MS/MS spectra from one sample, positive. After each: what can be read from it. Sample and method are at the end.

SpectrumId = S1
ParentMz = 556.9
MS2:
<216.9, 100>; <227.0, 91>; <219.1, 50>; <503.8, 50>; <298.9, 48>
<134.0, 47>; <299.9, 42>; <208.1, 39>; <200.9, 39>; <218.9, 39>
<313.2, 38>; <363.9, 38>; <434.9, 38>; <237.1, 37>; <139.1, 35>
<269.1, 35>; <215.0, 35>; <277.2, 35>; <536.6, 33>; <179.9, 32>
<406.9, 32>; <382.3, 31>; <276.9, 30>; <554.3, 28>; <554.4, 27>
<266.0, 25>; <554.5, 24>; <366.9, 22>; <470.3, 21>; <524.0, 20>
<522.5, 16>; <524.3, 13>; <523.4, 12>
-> Likely inorganic or metal-containing ion. Retention time: 11.9 min.

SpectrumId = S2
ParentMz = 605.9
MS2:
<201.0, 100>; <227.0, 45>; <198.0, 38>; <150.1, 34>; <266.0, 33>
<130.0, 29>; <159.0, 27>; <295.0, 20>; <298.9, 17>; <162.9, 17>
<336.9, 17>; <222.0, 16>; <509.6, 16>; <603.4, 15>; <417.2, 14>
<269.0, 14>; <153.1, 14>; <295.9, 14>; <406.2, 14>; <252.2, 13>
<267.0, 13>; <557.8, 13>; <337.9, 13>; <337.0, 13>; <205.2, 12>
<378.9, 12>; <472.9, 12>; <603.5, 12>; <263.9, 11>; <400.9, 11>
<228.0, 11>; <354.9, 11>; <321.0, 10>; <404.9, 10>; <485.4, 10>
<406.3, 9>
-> Likely inorganic or metal-containing ion. Retention time: 12.0 min.

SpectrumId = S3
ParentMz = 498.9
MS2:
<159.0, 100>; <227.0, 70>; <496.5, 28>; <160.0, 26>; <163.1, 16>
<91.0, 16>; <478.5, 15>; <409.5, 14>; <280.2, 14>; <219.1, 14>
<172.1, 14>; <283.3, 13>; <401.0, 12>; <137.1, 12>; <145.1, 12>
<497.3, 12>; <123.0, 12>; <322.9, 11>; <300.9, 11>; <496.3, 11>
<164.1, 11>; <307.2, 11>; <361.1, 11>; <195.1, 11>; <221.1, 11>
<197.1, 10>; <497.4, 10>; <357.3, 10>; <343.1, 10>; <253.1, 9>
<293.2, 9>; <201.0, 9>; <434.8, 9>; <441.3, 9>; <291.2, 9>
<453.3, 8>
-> Likely inorganic or metal-containing ion. A better scan would help confirm this. Retention time: 10.6 min.

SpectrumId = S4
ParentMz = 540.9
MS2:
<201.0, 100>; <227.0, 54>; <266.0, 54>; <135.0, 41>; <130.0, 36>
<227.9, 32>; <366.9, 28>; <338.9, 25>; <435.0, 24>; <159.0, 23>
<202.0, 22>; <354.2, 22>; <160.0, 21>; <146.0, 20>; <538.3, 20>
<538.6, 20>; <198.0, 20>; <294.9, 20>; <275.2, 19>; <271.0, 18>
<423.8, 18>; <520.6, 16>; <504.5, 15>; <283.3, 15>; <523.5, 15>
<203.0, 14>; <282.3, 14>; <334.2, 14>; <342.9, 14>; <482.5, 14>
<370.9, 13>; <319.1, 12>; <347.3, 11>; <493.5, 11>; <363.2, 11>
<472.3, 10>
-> Likely inorganic or metal-containing ion. Retention time: 11.5 min.

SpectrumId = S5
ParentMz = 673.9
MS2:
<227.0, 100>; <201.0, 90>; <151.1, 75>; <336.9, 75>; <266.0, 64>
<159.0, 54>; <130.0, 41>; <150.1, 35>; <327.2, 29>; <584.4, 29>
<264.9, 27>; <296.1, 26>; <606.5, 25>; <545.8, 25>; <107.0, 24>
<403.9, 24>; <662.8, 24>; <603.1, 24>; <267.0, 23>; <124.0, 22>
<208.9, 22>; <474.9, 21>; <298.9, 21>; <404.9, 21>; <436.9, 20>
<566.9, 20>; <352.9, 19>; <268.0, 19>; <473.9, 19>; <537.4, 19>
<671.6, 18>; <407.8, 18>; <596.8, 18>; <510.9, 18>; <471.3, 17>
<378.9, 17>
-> Likely inorganic or metal-containing ion. Retention time: 11.6 min.

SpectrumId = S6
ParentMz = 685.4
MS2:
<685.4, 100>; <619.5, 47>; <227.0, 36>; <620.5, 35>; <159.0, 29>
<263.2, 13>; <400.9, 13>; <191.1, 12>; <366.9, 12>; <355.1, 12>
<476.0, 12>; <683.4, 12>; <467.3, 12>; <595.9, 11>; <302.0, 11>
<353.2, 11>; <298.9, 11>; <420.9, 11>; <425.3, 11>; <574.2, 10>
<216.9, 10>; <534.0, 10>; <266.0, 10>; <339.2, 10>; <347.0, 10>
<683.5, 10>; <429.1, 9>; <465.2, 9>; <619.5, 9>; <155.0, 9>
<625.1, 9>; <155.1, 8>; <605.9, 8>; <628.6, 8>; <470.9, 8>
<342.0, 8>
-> Tentative composition C42H63NaO4P+. This ion alone may not settle the call. Retention time: 11.8 min.

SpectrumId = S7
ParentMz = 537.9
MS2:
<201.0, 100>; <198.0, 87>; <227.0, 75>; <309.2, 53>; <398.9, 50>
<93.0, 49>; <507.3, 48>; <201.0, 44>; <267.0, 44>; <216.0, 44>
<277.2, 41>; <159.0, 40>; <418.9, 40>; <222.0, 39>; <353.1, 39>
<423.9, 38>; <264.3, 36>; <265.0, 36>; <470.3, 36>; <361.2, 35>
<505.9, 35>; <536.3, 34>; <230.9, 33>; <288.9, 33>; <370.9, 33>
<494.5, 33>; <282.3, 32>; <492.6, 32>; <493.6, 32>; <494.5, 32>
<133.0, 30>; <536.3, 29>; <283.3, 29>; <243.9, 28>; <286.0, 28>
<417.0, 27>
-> Likely inorganic or metal-containing ion. Retention time: 10.9 min.

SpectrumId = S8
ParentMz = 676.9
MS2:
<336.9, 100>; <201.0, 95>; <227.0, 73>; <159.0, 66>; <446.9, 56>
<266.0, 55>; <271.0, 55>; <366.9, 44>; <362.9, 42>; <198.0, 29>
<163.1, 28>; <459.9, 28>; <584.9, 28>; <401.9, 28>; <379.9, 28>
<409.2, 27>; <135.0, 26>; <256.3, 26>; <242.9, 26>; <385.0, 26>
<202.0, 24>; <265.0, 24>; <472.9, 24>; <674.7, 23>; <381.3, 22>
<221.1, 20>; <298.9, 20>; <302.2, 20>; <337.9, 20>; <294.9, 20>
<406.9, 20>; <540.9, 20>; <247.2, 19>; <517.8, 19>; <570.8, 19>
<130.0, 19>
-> Likely inorganic or metal-containing ion. Retention time: 11.5 min.

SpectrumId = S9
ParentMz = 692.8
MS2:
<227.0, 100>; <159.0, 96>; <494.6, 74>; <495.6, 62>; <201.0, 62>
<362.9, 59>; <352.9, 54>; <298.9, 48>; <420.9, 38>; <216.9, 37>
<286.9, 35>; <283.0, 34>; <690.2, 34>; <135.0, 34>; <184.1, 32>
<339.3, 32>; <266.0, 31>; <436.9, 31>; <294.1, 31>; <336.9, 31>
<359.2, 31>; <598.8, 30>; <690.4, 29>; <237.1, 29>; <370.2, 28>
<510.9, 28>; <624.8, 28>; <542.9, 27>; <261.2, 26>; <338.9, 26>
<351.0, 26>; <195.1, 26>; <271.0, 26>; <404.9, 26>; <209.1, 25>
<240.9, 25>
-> Likely inorganic or metal-containing ion. Retention time: 10.9 min.

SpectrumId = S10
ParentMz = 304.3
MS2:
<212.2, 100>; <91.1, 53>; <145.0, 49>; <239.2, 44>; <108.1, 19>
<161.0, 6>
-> Tentatively Benzododecinium, CCCCCCCCCCCC[N+](C)(C)Cc1ccccc1 or a related isomer (C21H38N, [M]+). Retention time: 11.3 min.

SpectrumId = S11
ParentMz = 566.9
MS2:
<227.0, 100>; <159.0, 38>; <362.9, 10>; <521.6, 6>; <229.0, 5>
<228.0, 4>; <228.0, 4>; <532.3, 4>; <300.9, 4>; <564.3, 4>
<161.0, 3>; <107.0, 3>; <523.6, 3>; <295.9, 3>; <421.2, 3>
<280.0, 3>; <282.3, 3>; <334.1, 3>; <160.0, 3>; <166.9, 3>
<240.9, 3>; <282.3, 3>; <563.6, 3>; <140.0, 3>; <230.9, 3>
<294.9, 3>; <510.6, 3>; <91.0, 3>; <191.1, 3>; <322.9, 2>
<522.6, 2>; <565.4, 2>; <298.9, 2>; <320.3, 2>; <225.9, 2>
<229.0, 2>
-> Likely inorganic or metal-containing ion. Retention time: 11.5 min.

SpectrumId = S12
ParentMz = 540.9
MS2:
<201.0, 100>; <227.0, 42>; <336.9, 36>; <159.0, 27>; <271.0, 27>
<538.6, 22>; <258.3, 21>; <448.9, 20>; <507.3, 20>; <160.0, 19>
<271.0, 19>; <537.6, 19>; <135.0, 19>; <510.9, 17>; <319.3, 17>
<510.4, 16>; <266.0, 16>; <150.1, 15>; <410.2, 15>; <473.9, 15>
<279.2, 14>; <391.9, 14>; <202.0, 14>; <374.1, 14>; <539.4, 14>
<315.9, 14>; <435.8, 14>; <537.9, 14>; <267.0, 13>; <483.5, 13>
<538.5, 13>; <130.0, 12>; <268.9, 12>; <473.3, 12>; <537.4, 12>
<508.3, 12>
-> Likely inorganic or metal-containing ion. Retention time: 10.5 min.

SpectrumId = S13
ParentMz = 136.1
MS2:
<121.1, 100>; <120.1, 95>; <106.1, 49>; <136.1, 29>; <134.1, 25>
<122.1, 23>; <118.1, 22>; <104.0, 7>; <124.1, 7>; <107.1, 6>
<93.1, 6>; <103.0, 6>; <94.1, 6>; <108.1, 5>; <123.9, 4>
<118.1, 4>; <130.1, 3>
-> The ion is C9H14N+. Retention time: 10.7 min.

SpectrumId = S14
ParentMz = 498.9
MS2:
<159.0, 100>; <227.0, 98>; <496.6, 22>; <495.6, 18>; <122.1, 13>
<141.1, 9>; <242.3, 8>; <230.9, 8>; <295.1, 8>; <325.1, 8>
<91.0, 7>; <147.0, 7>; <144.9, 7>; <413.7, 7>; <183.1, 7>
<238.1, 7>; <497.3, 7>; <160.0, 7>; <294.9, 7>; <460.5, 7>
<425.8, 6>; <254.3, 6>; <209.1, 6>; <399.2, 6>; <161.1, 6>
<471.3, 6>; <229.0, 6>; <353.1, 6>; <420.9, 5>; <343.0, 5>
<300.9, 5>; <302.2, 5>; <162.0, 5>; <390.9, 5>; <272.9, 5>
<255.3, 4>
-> Likely inorganic or metal-containing ion. A better scan would help confirm this. Retention time: 11.4 min.

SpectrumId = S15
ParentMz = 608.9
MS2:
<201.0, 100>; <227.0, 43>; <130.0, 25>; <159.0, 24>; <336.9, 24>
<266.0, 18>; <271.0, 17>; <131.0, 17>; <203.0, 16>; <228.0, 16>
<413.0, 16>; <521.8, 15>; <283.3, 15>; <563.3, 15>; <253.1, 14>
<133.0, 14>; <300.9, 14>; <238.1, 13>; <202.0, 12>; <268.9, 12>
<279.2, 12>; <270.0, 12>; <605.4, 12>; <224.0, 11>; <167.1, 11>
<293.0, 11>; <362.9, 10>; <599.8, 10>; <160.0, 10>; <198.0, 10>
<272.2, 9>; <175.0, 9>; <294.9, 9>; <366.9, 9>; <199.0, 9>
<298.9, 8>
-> Likely inorganic or metal-containing ion. Retention time: 12.1 min.

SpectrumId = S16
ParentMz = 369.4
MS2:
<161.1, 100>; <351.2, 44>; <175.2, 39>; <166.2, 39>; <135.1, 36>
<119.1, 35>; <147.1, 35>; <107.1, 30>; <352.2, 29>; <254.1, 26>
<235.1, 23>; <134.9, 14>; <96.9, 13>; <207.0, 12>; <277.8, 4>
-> Tentative composition C27H45+. A better scan would help confirm this. Retention time: 10.6 min.

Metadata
Source: Homo sapiens
Acquired on: maXis
Study design: Longitudinal sputum samples from a single cystic fibrosis patient over about four years, covering four pulmonary exacerbation events. The study asks whether lipids and other metabolites track exacerbation, treatment and stable states in this individual.
Material: sputum
Clinical group: cystic fibrosis
Extract: ethyl acetate then methanol
Method: maXis qTOF, positive mode
Study: 4y longitudinal
Keywords: cystic fibrosis, sputum
